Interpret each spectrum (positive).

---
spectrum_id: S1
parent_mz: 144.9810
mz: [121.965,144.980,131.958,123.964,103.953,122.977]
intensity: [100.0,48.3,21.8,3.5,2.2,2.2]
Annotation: Reads as inorganic or metal-containing ion. RT = 668 s

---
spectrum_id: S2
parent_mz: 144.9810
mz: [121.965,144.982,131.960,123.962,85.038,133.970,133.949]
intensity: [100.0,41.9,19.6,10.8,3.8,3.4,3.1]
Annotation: Reads as inorganic or metal-containing ion. RT = 670 s

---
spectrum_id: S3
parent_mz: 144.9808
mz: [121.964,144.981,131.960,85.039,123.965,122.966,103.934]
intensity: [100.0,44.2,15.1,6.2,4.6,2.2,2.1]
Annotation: Reads as inorganic or metal-containing ion. RT = 671 s

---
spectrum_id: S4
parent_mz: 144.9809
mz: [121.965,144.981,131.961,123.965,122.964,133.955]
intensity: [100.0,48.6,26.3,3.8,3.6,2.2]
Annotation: Reads as inorganic or metal-containing ion. RT = 671 s

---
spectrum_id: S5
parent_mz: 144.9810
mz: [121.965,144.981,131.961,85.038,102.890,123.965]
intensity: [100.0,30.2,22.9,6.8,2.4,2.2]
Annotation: Reads as inorganic or metal-containing ion. RT = 672 s

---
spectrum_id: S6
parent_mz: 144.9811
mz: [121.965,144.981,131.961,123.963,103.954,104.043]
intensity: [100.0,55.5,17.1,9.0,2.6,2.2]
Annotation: Reads as inorganic or metal-containing ion. RT = 672 s

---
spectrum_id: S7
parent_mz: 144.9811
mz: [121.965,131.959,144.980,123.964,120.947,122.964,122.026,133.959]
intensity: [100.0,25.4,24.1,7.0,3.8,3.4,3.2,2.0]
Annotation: Reads as inorganic or metal-containing ion. RT = 673 s

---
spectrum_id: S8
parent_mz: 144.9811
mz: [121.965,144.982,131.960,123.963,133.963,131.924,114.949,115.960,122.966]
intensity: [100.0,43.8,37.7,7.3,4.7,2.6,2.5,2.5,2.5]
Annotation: Reads as inorganic or metal-containing ion. RT = 673 s

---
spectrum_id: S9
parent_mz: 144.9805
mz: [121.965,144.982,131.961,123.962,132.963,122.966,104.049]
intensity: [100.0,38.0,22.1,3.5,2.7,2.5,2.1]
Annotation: Reads as inorganic or metal-containing ion. RT = 674 s

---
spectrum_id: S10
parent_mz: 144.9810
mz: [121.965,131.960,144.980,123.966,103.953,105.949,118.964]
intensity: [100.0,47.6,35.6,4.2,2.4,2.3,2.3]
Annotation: Reads as inorganic or metal-containing ion. RT = 674 s

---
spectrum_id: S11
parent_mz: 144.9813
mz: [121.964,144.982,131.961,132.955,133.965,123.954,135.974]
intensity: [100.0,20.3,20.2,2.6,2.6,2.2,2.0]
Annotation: Reads as inorganic or metal-containing ion. A better scan would help confirm this. RT = 675 s

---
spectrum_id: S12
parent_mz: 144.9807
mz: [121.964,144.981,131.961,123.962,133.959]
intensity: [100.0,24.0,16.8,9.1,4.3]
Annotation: Reads as inorganic or metal-containing ion. RT = 676 s

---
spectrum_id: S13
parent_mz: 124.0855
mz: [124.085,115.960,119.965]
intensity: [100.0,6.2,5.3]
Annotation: Reads as inorganic or metal-containing ion. A better scan would help confirm this. RT = 676 s

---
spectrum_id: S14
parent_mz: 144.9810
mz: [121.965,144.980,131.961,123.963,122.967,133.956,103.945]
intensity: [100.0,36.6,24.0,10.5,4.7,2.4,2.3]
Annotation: Reads as inorganic or metal-containing ion. RT = 676 s

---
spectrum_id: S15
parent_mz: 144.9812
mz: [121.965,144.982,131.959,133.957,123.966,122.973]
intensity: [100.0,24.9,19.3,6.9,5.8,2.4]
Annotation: Reads as inorganic or metal-containing ion. RT = 677 s

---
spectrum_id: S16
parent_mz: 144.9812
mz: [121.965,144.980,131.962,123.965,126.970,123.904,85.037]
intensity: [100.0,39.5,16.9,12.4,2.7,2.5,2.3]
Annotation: Reads as inorganic or metal-containing ion. RT = 678 s

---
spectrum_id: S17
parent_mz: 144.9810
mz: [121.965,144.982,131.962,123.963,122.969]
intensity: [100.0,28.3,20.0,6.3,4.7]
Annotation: Reads as inorganic or metal-containing ion. RT = 678 s

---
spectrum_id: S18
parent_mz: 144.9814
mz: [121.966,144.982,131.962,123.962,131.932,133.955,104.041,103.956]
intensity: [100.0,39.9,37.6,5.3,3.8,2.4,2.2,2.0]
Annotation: Reads as inorganic or metal-containing ion. RT = 679 s

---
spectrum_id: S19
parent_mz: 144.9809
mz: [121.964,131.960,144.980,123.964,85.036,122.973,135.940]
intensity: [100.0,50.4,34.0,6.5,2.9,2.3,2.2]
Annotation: Reads as inorganic or metal-containing ion. RT = 680 s

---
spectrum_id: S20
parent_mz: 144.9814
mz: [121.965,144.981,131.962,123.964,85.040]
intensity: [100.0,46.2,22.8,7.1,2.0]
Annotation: Reads as inorganic or metal-containing ion. RT = 680 s

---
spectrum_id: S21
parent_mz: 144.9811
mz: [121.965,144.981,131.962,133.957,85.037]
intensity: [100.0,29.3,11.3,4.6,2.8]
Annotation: Reads as inorganic or metal-containing ion. RT = 681 s

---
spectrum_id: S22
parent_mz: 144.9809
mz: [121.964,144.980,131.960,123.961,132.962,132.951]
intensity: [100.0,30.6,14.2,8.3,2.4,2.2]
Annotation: Reads as inorganic or metal-containing ion. RT = 682 s

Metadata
Sample origin: Citrus sinensis
Instrument: maXis 4G
Run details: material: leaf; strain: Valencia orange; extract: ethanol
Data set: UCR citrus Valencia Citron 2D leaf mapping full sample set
